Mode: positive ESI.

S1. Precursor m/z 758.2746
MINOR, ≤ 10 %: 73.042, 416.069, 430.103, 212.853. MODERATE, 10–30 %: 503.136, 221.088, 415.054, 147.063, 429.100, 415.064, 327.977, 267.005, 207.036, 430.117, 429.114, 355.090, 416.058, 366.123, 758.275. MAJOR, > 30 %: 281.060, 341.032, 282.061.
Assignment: Candidate ion formulas, none certain: C30H48NO21+, score 0.21. Elutes at 12.6 min. CE 15.

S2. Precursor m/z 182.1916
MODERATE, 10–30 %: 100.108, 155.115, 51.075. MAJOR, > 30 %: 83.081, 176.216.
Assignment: Best ion formula, uncertain: C12H24N+. Much of the strong signal is not assigned to this ion. Elutes at 12.7 min. CE 15.

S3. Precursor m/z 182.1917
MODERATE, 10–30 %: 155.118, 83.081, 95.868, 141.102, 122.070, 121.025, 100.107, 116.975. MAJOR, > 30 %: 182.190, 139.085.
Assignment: Best ion formula, uncertain: C12H24N+. Much of the strong signal is not assigned to this ion. Elutes at 12.3 min. CE 15.

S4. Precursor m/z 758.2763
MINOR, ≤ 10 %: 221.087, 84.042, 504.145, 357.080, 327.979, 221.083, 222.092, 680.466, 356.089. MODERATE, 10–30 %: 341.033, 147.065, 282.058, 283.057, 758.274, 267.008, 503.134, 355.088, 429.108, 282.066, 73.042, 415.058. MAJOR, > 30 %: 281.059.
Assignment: Not annotated. Elutes at 12.5 min. CE 15.

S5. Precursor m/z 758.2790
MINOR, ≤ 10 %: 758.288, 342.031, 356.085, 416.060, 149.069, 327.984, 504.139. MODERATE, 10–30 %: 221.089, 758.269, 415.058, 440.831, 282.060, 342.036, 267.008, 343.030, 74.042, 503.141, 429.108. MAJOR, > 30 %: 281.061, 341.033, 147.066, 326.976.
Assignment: Candidate ion formulas, none certain: C41H44NO13+, score 0.09. Elutes at 12.4 min. CE 15.

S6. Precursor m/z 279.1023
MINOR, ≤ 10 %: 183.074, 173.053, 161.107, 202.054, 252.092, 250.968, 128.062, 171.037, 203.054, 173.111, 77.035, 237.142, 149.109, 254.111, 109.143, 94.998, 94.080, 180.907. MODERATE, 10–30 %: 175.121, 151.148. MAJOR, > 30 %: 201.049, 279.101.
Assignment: Fragments with one fitting formula: 173.053 C6H9N2O4+, 171.037 C6H7N2O4+. Elutes at 12.2 min. CE 15.

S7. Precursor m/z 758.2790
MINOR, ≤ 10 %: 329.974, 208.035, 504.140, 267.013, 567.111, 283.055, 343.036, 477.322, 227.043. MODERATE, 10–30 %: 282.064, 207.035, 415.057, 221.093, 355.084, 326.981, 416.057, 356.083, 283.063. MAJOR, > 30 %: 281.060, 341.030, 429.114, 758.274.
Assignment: Candidate ion formulas, none certain: C41H44NO13+, score 0.14; C34H48NO18+, score 0.08. Elutes at 12.4 min. CE 15.

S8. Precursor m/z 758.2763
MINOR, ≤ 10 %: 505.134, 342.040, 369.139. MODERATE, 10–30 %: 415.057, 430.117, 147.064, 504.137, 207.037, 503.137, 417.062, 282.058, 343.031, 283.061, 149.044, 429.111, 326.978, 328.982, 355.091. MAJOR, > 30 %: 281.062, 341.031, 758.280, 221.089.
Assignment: No annotation. Elutes at 12.5 min. CE 15.

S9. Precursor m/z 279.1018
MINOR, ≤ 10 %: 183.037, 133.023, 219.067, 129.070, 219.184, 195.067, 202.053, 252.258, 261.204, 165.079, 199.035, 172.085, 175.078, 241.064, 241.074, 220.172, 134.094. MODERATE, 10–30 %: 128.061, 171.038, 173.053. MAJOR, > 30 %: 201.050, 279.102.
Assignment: Fragments with one fitting formula: 173.053 C6H9N2O4+, 171.038 C6H7N2O4+. Elutes at 12.2 min. CE 15.

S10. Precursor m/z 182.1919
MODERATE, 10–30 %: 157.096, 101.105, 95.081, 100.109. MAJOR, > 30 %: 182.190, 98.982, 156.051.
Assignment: Best ion formula, uncertain: C12H24N+. A better scan would help confirm this. Much of the strong signal is not assigned to this ion. Elutes at 12.2 min. CE 15.

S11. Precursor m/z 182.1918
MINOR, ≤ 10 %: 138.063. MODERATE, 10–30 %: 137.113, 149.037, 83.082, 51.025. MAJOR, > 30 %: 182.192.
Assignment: Best ion formula, uncertain: C12H24N+. A better scan would help confirm this. Much of the strong signal is not assigned to this ion. Elutes at 12.2 min. CE 15.

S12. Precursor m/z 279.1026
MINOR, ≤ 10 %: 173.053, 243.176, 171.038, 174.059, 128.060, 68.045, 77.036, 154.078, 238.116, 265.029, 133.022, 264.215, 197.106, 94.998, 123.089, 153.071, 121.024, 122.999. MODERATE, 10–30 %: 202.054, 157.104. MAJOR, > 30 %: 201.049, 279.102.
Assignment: Fragments with one fitting formula: 173.053 C6H9N2O4+, 171.038 C6H7N2O4+. Elutes at 12.7 min. CE 15.

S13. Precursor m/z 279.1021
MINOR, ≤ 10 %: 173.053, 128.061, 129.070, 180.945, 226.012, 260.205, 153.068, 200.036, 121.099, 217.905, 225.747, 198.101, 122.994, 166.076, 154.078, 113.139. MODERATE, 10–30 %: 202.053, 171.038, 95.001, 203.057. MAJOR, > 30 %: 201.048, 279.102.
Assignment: Fragments with one fitting formula: 173.053 C6H9N2O4+, 171.038 C6H7N2O4+. Elutes at 12.6 min. CE 15.

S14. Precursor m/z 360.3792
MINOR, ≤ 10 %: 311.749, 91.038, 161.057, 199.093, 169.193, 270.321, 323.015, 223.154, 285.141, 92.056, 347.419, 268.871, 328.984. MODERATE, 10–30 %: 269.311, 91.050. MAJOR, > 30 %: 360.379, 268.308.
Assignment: Fragments with one fitting formula: 91.038 C3H7O3+. Elutes at 12.7 min. CE 15.

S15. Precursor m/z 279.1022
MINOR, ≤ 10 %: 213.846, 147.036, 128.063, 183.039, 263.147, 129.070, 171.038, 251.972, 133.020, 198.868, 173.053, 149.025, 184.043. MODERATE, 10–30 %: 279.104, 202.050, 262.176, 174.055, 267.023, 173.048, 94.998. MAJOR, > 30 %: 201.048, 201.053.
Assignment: Precursor loses C6H6 to 201.053. Fragments with one fitting formula: 171.038 C6H7N2O4+. Elutes at 12.4 min. CE 15.

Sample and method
Instrument: Waters SYNAPT G2-S
